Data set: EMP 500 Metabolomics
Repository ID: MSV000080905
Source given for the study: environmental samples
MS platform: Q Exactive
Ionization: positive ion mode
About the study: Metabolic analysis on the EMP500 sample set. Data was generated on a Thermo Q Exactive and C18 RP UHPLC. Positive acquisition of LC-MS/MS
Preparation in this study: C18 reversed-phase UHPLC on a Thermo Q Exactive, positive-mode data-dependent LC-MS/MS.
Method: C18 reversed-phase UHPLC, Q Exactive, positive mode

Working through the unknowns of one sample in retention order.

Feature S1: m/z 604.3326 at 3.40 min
67.0547; 192 (C5H7+)
71.0859; 213 (C5H11+)
81.0700; 233 (C6H9+)
85.1013; 390 (C6H13+)
91.0542; 269 (C7H7+)
93.0698; 209 (C7H9+)
95.0858; 180 (C7H11+)
105.0700; 360 (C8H9+)
107.0856; 296 (C8H11+)
109.1013; 349 (C8H13+)
113.0961; 332 (C7H13O+)
117.0696; 280 (C9H9+)
119.0858; 174 (C9H11+)
121.1013; 176 (C9H13+)
129.0698; 266 (C10H9+)
131.0856; 338 (C10H11+)
133.1012; 456 (C10H13+)
143.0859; 194 (C11H11+)
145.1011; 288 (C11H13+)
149.0961; 333 (C10H13O+)
151.1120; 167 (C10H15O+)
157.1013; 220 (C12H13+)
165.1275; 459 (C11H17O+)
169.1014; 175 (C13H13+)
169.1222; 271 (C10H17O2+)
171.1167; 644 (C13H15+)
173.0958; 288 (C12H13O+)
185.1329; 168 (C14H17+)
189.1278; 339 (C13H17O+)
217.1590; 310 (C15H21O+)
283.2056; 330 (C20H27O+)
301.2156; 685 (C20H29O2+)
319.2253; 235
375.2533; 538 (C23H35O4+)
393.2633; 999 (C23H37O5+)
394.2680; 170
Which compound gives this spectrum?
Likely formula C29H46O12 ([M+NH4]+, ion C29H50NO12+). Estimated probability 0.88.

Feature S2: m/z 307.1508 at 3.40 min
57.0340; 57 (C3H5O+)
67.0546; 53 (C5H7+)
80.9480; 91
81.0700; 100 (C6H9+)
84.0453; 41
85.0290; 72 (C4H5O2+)
87.0443; 100 (C4H7O2+)
91.0545; 75 (C7H7+)
93.0701; 55 (C7H9+)
95.0858; 67 (C7H11+)
98.0966; 110
107.0857; 173 (C8H11+)
109.0649; 55 (C7H9O+)
113.0602; 58 (C6H9O2+)
149.0125; 57
161.0962; 82 (C11H13O+)
181.1972; 44
196.2234; 45
233.0159; 43
239.7277; 53
264.0951; 48
291.2373; 49
307.1509; 999 (precursor)
Which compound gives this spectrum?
Best ion formula, uncertain: C15H24NaO5+. This scan alone may not settle the call. Estimated probability 0.73.

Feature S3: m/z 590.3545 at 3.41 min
67.0547; 74 (C5H7+)
71.0858; 110 (C5H11+)
81.0701; 93 (C6H9+)
91.0545; 94 (C7H7+)
93.0699; 86 (C7H9+)
95.0857; 80 (C7H11+)
99.0806; 76 (C6H11O+)
105.0701; 89 (C8H9+)
117.0701; 170 (C9H9+)
119.0859; 99 (C9H11+)
129.0701; 90 (C10H9+)
131.0855; 114 (C10H11+)
133.1013; 64 (C10H13+)
135.0808; 68 (C9H11O+)
141.0704; 83 (C11H9+)
141.1279; 64 (C9H17O+)
143.0858; 85 (C11H11+)
145.1015; 74 (C11H13+)
157.1015; 113 (C12H13+)
159.1174; 82 (C12H15+)
169.1013; 116 (C13H13+)
171.1175; 79 (C13H15+)
173.1327; 113 (C13H17+)
181.0642; 79 (C13H9O+)
183.1169; 192 (C14H15+)
185.1326; 109 (C14H17+)
187.1122; 87 (C13H15O+)
201.1274; 120 (C14H17O+)
203.1435; 86 (C14H19O+)
261.1859; 73 (C17H25O2+)
279.1952; 999 (C17H27O3+)
280.1991; 360
283.2061; 82 (C20H27O+)
293.1745; 224 (C17H25O4+)
301.2166; 78 (C20H29O2+)
375.2535; 142
Identity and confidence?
Best ion formula, uncertain: C29H52NO11+. This scan alone may not settle the call. Estimated probability 0.73.

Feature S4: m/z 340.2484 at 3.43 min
67.0545; 35
69.0701; 43 (C5H9+)
71.0495; 215 (C4H7O+)
73.0650; 51 (C4H9O+)
81.0701; 64 (C6H9+)
83.0857; 37
93.0699; 66 (C7H9+)
95.0856; 110 (C7H11+)
97.0284; 67 (C5H5O2+)
105.0699; 90 (C8H9+)
107.0855; 38
109.1015; 40 (C8H13+)
119.0858; 50 (C9H11+)
121.1011; 53 (C9H13+)
123.0805; 377 (C8H11O+)
133.1015; 61 (C10H13+)
135.1169; 79 (C10H15+)
137.0963; 179 (C9H13O+)
139.0755; 163 (C8H11O2+)
147.1169; 84 (C11H15+)
149.0965; 99 (C10H13O+)
161.0956; 37
161.1326; 165 (C12H17+)
163.1119; 128 (C11H15O+)
179.1431; 152 (C12H19O+)
189.1275; 37
203.1789; 33
207.1380; 61 (C13H19O2+)
213.1642; 46 (C16H21+)
231.1746; 207 (C16H23O+)
249.1849; 999 (C16H25O2+)
250.1886; 82
259.1693; 184 (C17H23O2+)
277.1797; 560 (C17H25O3+)
278.1837; 41
295.1898; 86 (C17H27O4+)
Which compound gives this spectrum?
Likely formula C19H30O4 ([M+NH4]+, ion C19H34NO4+). Estimated probability 0.82.

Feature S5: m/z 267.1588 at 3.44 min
67.0545; 69 (C5H7+)
69.0339; 49 (C4H5O+)
71.0495; 42 (C4H7O+)
73.0288; 84 (C3H5O2+)
79.0544; 50 (C6H7+)
81.0700; 114 (C6H9+)
89.0598; 67
93.0699; 89 (C7H9+)
95.0855; 104 (C7H11+)
97.0284; 62 (C5H5O2+)
107.0857; 125 (C8H11+)
109.1014; 97 (C8H13+)
111.0443; 47 (C6H7O2+)
119.0855; 89 (C9H11+)
121.0648; 52 (C8H9O+)
123.0441; 999 (C7H7O2+)
133.0652; 49 (C9H9O+)
133.1013; 89 (C10H13+)
135.0806; 53 (C9H11O+)
137.0597; 80 (C8H9O2+)
147.0805; 124 (C10H11O+)
147.1169; 41 (C11H15+)
151.0752; 42 (C9H11O2+)
161.0966; 44 (C11H13O+)
161.1327; 296 (C12H17+)
165.0913; 47 (C10H13O2+)
171.1173; 135 (C13H15+)
179.1432; 41 (C12H19O+)
189.1275; 315 (C13H17O+)
199.1124; 85 (C14H15O+)
207.1378; 150 (C13H19O2+)
217.1225; 73 (C14H17O2+)
235.1331; 395 (C14H19O3+)
253.1435; 827 (C14H21O4+)
254.1476; 53
267.1591; 43 (precursor)
Identity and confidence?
Likely formula C15H22O4 ([M+H]+, ion C15H23O4+). Estimated probability 0.87.

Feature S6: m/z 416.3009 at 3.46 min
71.0495; 110 (C4H7O+)
73.0288; 110 (C3H5O2+)
79.0547; 28
81.0701; 81 (C6H9+)
89.0599; 230
93.0703; 29
95.0854; 124 (C7H11+)
107.0856; 75 (C8H11+)
109.1011; 31
119.0857; 38
121.1011; 42 (C9H13+)
123.0805; 39
129.0546; 31
131.0705; 44 (C6H11O3+)
131.0861; 25
133.0860; 122
133.1017; 77 (C10H13+)
135.0808; 115 (C9H11O+)
137.0961; 409 (C9H13O+)
138.0996; 28
145.1013; 28
147.1168; 28
149.0962; 113 (C10H13O+)
159.1165; 36
163.1121; 101 (C11H15O+)
181.1595; 75 (C12H21O+)
233.1900; 232
243.1750; 74
261.1848; 876
262.1889; 125
279.1953; 354
302.0116; 26
335.2209; 268 (C20H31O4+)
336.2248; 27
353.2326; 999 (C20H33O5+)
354.2351; 145
Identity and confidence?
Best ion formula, uncertain: C22H42NO6+. Another ion of the same compound would help confirm this. Estimated probability 0.88.

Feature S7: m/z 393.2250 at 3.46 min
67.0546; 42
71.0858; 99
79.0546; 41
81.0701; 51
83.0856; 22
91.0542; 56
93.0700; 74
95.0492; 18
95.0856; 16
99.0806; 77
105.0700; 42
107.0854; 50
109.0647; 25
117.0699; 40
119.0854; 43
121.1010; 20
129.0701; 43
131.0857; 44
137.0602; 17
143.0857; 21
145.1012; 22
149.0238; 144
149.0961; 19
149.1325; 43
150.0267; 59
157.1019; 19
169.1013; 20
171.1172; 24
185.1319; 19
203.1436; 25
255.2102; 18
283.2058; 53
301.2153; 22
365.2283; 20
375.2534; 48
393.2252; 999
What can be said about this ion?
By mass alone: 171.1172 C13H15+, 169.1013 C13H13+, 157.1019 C12H13+, 149.1325 C11H17+, 145.1012 C11H13+, 143.0857 C11H11+, 131.0857 C10H11+, 129.0701 C10H9+, 121.1010 C9H13+, 119.0854 C9H11+, 117.0699 C9H9+, 107.0854 C8H11+, 105.0700 C8H9+, 99.0806 C6H11O+, 95.0856 C7H11+, 95.0492 C6H7O+, 93.0700 C7H9+, 91.0542 C7H7+, 83.0856 C6H11+, 81.0701 C6H9+, 79.0546 C6H7+, 71.0858 C5H11+, 67.0546 C5H7+.

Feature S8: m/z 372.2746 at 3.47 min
59.0496; 57 (C3H7O+)
71.0495; 167 (C4H7O+)
73.0289; 205 (C3H5O2+)
73.0651; 359 (C4H9O+)
79.0544; 132 (C6H7+)
81.0702; 116 (C6H9+)
89.0598; 443
93.0701; 161 (C7H9+)
95.0856; 168 (C7H11+)
107.0854; 194 (C8H11+)
109.0651; 57 (C7H9O+)
111.0807; 143 (C7H11O+)
119.0857; 72 (C9H11+)
131.0855; 66 (C10H11+)
133.0862; 310
133.1014; 62 (C10H13+)
135.0804; 411 (C9H11O+)
137.0961; 737 (C9H13O+)
138.0997; 160
145.1015; 59 (C11H13+)
147.1172; 75 (C11H15+)
149.0959; 224 (C10H13O+)
163.1121; 182 (C11H15O+)
181.1584; 142 (C12H21O+)
231.1755; 57
233.1892; 281
234.1941; 75
259.1696; 60 (C17H23O2+)
261.1847; 999 (C17H25O2+)
262.1881; 394
277.1796; 299 (C17H25O3+)
279.1960; 247 (C17H27O3+)
280.1984; 66
295.1910; 154 (C17H27O4+)
353.2325; 284
354.2364; 144
What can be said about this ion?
Best ion formula, uncertain: C20H38NO5+. Estimated probability 0.89.

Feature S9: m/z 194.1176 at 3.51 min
58.0656; 191 (C3H8N+)
81.0704; 10
89.0598; 50
93.0700; 10
107.0491; 24 (C7H7O+)
133.0862; 13
135.0442; 543 (C8H7O2+)
136.0475; 21
194.1177; 999 (precursor)
Identity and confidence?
Likely formula C11H16NO2 ([M]+, ion C11H16NO2+). Estimated probability 0.88.
Structure candidates for C11H16NO2 [M]+, most likely first: (4-carboxyphenyl)methyl-trimethylazanium, C[N+](C)(C)Cc1ccc(C(=O)O)cc1, p=0.57 | (3-carboxyphenyl)methyl-trimethylazanium, C[N+](C)(C)Cc1cccc(C(=O)O)c1, p=0.06 | none of these, p=0.37

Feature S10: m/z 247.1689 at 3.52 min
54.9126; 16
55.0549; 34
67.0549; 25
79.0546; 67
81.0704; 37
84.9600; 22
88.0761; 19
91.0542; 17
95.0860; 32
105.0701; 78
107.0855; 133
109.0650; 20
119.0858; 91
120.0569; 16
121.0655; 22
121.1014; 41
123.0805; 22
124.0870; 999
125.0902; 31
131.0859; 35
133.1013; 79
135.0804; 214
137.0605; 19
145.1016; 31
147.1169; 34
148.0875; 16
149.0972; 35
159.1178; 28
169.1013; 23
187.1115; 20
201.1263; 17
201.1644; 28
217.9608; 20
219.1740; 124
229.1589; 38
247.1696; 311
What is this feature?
The ion is C16H23O2+.

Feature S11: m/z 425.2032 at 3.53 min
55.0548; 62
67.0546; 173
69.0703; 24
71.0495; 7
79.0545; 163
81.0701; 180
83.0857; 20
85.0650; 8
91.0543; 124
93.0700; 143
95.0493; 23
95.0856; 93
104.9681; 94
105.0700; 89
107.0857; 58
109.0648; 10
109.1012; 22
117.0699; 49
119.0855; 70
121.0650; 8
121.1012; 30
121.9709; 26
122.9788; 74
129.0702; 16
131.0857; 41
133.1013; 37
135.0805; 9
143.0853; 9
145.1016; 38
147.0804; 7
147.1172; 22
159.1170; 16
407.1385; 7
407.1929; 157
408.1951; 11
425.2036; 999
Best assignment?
Ranked ion formulas (unconfirmed): C18H33O11+ (score 0.80, explains 87%). Top candidate: [M+H]+ of C18H32O11. Under C18H33O11+: fragment formulas: 407.1929 C18H31O10+, 159.1170 C12H15+, 147.1172 C11H15+, 147.0804 C10H11O+, 145.1016 C11H13+, 143.0853 C11H11+, 135.0805 C9H11O+, 133.1013 C10H13+, 131.0857 C10H11+, 129.0702 C10H9+, 121.1012 C9H13+, 121.0650 C8H9O+, 119.0855 C9H11+, 117.0699 C9H9+, 109.1012 C8H13+, 109.0648 C7H9O+, 107.0857 C8H11+, 105.0700 C8H9+, 95.0856 C7H11+, 95.0493 C6H7O+, 93.0700 C7H9+, 91.0543 C7H7+, 85.0650 C5H9O+, 83.0857 C6H11+, 81.0701 C6H9+, 79.0545 C6H7+, 69.0703 C5H9+, 67.0546 C5H7+, 55.0548 C4H7+. Precursor loses H2O to 407.1929.

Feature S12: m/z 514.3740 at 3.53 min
58.0656; 72 (C3H8N+)
60.0813; 28
67.0546; 23
79.0544; 12
81.0702; 25
93.0699; 26
95.0853; 27
100.1122; 90 (C6H14N+)
144.1021; 59 (C7H14NO2+)
162.1129; 29
236.1497; 166 (C10H22NO5+)
496.3637; 999 (C28H50NO6+)
497.3676; 129
514.3749; 154 (precursor)
What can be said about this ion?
Likely formula C28H51NO7 ([M+H]+, ion C28H52NO7+). Estimated probability 0.85.

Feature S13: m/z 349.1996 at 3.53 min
55.0185; 56 (C3H3O+)
55.0548; 61 (C4H7+)
67.0547; 82 (C5H7+)
71.0859; 58 (C5H11+)
79.0546; 66 (C6H7+)
80.9481; 53
81.0701; 79 (C6H9+)
91.0543; 131 (C7H7+)
93.0701; 83 (C7H9+)
95.0853; 74 (C7H11+)
97.0647; 57 (C6H9O+)
105.0704; 79 (C8H9+)
107.0494; 54 (C7H7O+)
107.0860; 70 (C8H11+)
109.0650; 135 (C7H9O+)
111.0447; 53 (C6H7O2+)
117.0697; 79 (C9H9+)
119.0860; 49 (C9H11+)
121.0653; 82 (C8H9O+)
129.0703; 45 (C10H9+)
131.0858; 49 (C10H11+)
147.0812; 49 (C10H11O+)
157.1016; 56 (C12H13+)
161.0963; 51 (C11H13O+)
173.0958; 53 (C12H13O+)
175.1117; 75 (C12H15O+)
177.1283; 46 (C12H17O+)
185.0962; 198 (C13H13O+)
201.0920; 151
203.1073; 256
215.1082; 50
277.1408; 47 (C14H22NaO4+)
313.1813; 127
317.1747; 56
331.1896; 261 (C18H28NaO4+)
349.1999; 999 (precursor)
What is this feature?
Best ion formula, uncertain: C18H30NaO5+. Another ion of the same compound would help confirm this. Estimated probability 0.77.

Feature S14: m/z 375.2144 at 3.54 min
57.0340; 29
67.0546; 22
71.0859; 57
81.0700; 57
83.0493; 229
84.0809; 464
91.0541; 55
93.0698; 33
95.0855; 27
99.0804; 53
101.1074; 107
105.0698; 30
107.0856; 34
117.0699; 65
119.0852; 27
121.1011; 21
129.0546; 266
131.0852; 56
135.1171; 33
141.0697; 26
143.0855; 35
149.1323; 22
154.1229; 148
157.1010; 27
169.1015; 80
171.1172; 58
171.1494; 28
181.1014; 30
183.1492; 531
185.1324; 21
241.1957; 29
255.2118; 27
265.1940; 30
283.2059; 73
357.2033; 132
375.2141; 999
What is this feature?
Ranked ion formulas (unconfirmed): C17H31N2O7+ (score 0.61, explains 96%); C18H27N6O3+ (score 0.25, explains 96%). Top candidate: [M+H]+ of C17H30N2O7. Under C17H31N2O7+: fragments: 357.2033 C17H29N2O6+, 183.1492 C10H19N2O+, 181.1014 C14H13+, 171.1494 C9H19N2O+, 171.1172 C13H15+, 169.1015 C13H13+, 157.1010 C12H13+, 154.1229 C9H16NO+, 149.1323 C11H17+, 143.0855 C11H11+, 141.0697 C11H9+, 135.1171 C10H15+, 131.0852 C10H11+, 129.0546 C6H9O3+, 119.0852 C9H11+, 117.0699 C9H9+, 107.0856 C8H11+, 105.0698 C8H9+, 101.1074 C5H13N2+, 99.0804 C6H11O+, 95.0855 C7H11+, 93.0698 C7H9+, 91.0541 C7H7+, 84.0809 C5H10N+, 83.0493 C5H7O+, 81.0700 C6H9+, 71.0859 C5H11+, 67.0546 C5H7+, 57.0340 C3H5O+. Precursor loses H2O to 357.2033.

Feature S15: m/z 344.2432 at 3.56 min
81.0701; 17
89.0597; 62
95.0856; 20
107.0855; 45 (C8H11+)
109.1013; 18
111.0442; 36
119.0855; 13
125.0598; 17
133.0859; 43
137.0598; 297 (C8H9O2+)
138.0635; 14
149.0965; 12
151.0753; 14
161.0967; 11
175.1480; 27
177.1121; 12
185.1325; 37
203.1431; 55
213.1277; 48 (C15H17O+)
221.1537; 74
231.1384; 31
249.1484; 304 (C15H21O3+)
250.1515; 30
267.1589; 999 (C15H23O4+)
268.1621; 93
327.2003; 13
What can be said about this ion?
Likely formula C18H30O5 ([M+NH4]+, ion C18H34NO5+). Estimated probability 0.85.

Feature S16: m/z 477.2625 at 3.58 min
57.0704; 96 (C4H9+)
69.0702; 262 (C5H9+)
81.0700; 188 (C6H9+)
83.0856; 244 (C6H11+)
84.0445; 159
85.1012; 78 (C6H13+)
89.0596; 77
93.0702; 50 (C7H9+)
95.0858; 191 (C7H11+)
97.0647; 106 (C6H9O+)
97.1013; 198 (C7H13+)
107.0858; 79 (C8H11+)
109.1014; 245 (C8H13+)
111.1171; 142 (C8H15+)
121.1014; 291 (C9H13+)
129.0916; 45 (C7H13O2+)
130.0499; 69
135.1172; 258 (C10H15+)
139.1117; 86 (C9H15O+)
142.0321; 44
149.1328; 96 (C11H17+)
153.1274; 82 (C10H17O+)
188.0372; 68
191.1795; 602 (C14H23+)
199.1518; 319
209.1900; 728 (C14H25O+)
227.2010; 299 (C14H27O2+)
242.8650; 50
270.0946; 47
284.2062; 51
302.2149; 191
330.2104; 68
331.1934; 999
348.2200; 520 (C23H33K+•)
447.3496; 85
477.2672; 69 (precursor)
What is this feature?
Best ion formula, uncertain: C25H42KO6+. Another ion of the same compound would help confirm this. Estimated probability 0.65.
